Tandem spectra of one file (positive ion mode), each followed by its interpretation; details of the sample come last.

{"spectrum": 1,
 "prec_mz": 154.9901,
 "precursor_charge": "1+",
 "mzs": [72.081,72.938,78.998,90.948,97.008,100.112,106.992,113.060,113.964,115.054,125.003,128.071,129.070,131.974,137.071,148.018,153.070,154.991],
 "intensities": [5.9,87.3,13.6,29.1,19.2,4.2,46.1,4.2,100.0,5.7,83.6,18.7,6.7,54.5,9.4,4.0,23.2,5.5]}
Likely iron adduct ion: FeC4H7N2O+. Confidence 0.90. RT 333 s.

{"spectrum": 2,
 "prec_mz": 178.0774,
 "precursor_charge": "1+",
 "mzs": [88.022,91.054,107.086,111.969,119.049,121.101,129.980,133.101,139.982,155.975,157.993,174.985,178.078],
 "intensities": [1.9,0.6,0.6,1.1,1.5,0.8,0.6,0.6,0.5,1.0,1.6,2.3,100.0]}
No annotation. RT 335 s.

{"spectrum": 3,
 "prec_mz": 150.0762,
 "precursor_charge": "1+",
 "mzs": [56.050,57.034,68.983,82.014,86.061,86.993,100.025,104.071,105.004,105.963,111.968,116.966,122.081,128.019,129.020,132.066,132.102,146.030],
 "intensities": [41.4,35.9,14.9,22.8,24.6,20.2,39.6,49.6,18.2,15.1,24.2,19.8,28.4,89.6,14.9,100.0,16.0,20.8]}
C5H12NO4+; most likely C5H11NO4 as [M+H]+. No structure assigned. Some main peaks are unassigned, so the spectrum may be mixed. RT 332 s.

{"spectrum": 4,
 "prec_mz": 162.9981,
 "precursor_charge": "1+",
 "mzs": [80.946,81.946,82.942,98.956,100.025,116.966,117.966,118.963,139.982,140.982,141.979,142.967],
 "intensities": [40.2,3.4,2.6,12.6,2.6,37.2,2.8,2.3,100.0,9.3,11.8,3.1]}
Likely inorganic or metal-containing ion. Confidence 0.80. RT 337 s.

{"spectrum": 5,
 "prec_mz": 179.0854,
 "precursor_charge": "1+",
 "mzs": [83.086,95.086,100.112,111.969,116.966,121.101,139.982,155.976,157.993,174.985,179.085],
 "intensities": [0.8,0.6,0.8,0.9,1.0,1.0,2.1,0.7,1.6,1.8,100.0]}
Composition C14H11+; not identified further. Possibly formed in the source. RT 334 s.

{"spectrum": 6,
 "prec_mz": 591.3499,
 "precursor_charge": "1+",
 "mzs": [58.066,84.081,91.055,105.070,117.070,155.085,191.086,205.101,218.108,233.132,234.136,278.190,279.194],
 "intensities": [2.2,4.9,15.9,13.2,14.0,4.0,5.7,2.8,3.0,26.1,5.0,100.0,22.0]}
Fragments with one fitting formula: 117.070 C9H9+, 105.070 C8H9+, 91.055 C7H7+. Commonly read as 91.055 (benzyl or tropylium), though other structures fit. Candidate ion formulas, none certain: C29H55N2O6S2+ 0.13. RT 340 s.

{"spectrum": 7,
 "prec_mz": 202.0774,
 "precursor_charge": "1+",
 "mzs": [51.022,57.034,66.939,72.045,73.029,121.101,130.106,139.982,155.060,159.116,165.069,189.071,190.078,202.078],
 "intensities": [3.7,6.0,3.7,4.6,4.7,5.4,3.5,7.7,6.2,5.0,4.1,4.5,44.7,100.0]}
Unknown. RT 338 s.

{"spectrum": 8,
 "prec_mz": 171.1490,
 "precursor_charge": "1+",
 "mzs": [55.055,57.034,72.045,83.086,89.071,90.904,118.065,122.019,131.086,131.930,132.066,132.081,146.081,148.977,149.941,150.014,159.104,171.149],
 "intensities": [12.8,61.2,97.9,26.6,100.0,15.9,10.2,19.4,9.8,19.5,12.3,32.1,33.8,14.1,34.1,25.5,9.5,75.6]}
C9H19N2O+; most likely C9H18N2O as [M+H]+. No structure assigned. Confidence 0.72. RT 338 s.
Assigned peaks: 55.055 C4H7+ loss of C5H12N2O; 57.034 C3H5O+ loss of C6H14N2; 72.045 C3H6NO+ loss of C6H13N; 83.086 C6H11+ loss of C3H8N2O; 89.071 C3H9N2O+ loss of C6H10; 171.149 C9H19N2O+ (precursor)

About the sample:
MS platform: Q Exactive HF
Preparation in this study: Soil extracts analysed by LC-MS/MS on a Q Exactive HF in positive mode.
Sample: run type: pooled QC
Project: Tuebingen Forest Soil Meta-Metabolome
Repository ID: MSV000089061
